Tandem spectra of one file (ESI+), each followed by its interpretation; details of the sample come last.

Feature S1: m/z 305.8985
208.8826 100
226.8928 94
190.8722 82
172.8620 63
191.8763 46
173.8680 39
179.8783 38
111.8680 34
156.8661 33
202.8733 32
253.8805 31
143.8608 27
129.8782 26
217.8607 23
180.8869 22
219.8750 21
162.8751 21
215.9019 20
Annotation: Likely inorganic or metal-containing ion. This scan alone may not settle the call. Confidence 0.77. Eluted at 16.8 min.

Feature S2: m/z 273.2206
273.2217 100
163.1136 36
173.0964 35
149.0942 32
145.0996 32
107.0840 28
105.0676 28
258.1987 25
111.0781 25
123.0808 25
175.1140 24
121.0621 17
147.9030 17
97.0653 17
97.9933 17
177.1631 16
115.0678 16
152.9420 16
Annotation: Best ion formula, uncertain: C19H29O+. Some main peaks are unassigned, so the spectrum may be mixed. Eluted at 10.7 min.

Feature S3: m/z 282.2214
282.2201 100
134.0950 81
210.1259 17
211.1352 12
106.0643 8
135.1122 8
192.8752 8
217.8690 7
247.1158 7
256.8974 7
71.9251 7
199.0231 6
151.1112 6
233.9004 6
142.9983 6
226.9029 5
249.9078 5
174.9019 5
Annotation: Likely formula C20H27N ([M+H]+, ion C20H28N+). Confidence 0.83. Eluted at 11.5 min.
Ranked candidates for C20H27N [M+H]+: N-phenyl-4-(2,4,4-trimethylpentan-2-yl)aniline, CC(C)(C)CC(C)(C)c1ccc(Nc2ccccc2)cc1: 0.20; DBDPA, CC(C)(C)c1ccc(Nc2ccc(C(C)(C)C)cc2)cc1: 0.13; none of these: 0.67
Annotated peaks: m/z 106.0643 C7H8N+; m/z 134.0950 C9H12N+; m/z 210.1259 C15H16N+ (C5H12 lost); m/z 282.2201 C20H28N+ precursor

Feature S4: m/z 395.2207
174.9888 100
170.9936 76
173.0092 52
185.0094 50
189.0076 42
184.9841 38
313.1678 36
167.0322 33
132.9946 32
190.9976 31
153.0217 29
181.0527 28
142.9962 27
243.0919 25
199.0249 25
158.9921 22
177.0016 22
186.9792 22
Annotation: Likely metal adduct ion. This scan alone may not settle the call. Confidence 0.66. Eluted at 11.4 min.

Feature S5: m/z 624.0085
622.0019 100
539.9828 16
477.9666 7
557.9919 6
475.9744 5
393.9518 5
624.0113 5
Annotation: Likely inorganic or metal-containing ion. This scan alone may not settle the call. Confidence 0.78. Eluted at 14.3 min.

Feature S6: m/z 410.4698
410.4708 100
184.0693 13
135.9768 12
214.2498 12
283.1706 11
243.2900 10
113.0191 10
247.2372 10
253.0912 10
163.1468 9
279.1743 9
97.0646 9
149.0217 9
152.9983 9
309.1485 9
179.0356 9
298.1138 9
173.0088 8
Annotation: Best ion formula, uncertain: C28H60N+. This scan alone may not settle the call. Eluted at 12.4 min.

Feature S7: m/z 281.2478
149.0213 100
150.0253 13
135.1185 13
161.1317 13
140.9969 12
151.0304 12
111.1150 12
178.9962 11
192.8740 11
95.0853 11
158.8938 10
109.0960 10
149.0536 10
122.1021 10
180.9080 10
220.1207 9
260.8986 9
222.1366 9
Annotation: Best ion formula, uncertain: C18H33O2+. Some main peaks are unassigned, so the spectrum may be mixed. Eluted at 10.1 min.

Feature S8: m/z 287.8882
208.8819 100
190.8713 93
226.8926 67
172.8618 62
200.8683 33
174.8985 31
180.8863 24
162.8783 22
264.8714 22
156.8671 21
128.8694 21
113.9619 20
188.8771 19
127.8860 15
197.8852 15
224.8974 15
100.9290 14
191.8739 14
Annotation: Likely inorganic or metal-containing ion. This scan alone may not settle the call. Confidence 0.78. Eluted at 16.9 min.

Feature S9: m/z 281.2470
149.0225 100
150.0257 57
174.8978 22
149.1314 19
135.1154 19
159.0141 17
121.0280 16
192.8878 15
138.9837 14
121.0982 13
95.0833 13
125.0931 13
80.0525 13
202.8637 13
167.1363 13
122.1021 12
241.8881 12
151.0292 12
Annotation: Best ion formula, uncertain: C18H33O2+. Some main peaks are unassigned, so the spectrum may be mixed. Eluted at 9.8 min.

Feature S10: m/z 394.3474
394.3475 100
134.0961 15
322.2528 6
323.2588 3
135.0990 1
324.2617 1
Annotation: [M+H]+ of C28H43N; best candidate, uncertain: DODPA, CC(C)(C)CC(C)(C)c1ccc(Nc2ccc(C(C)(C)CC(C)(C)C)cc2)cc1. Class: Benzene and substituted derivatives. Confidence 0.57. Eluted at 13.4 min.
Ranked candidates for C28H43N [M+H]+: DODPA, CC(C)(C)CC(C)(C)c1ccc(Nc2ccc(C(C)(C)CC(C)(C)C)cc2)cc1: 0.57; CCCCCC(C)(C)c1ccc(Nc2ccc(C(C)(C)CCCCC)cc2)cc1: 0.12; CCC(C)(C)C(C)(C)c1ccc(Nc2ccc(C(C)(C)C(C)(C)CC)cc2)cc1: 0.04; none of these: 0.27
Annotated peaks: m/z 134.0961 C9H12N+; m/z 322.2528 C23H32N+ (C5H12 lost); m/z 394.3475 C28H44N+ precursor

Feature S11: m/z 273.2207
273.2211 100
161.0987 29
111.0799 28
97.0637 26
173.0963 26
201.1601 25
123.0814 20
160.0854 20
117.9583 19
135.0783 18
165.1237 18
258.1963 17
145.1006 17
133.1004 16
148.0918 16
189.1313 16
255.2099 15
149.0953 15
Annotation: Composition C19H29O+; not identified further. Eluted at 10.7 min.

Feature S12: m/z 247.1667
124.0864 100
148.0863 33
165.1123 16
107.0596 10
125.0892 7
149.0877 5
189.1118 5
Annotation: Best ion formula, uncertain: C12H19N6+. Confidence 0.74. Eluted at 16.2 min.
Annotated peaks: m/z 107.0596 C6H7N2+; m/z 124.0864 C6H10N3+; m/z 148.0863 C8H10N3+ (C4H9N3 lost); m/z 165.1123 C8H13N4+ (C4H6N2 lost); m/z 189.1118 C10H13N4+ (C2H6N2 lost)

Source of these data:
Source: Homo sapiens
MS platform: maXis
Preparation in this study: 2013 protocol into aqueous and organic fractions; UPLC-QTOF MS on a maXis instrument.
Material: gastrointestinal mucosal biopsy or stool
Method: aqueous extract, maXis
Study: Human dataset
Tags: Human, Gastrointestinal tract
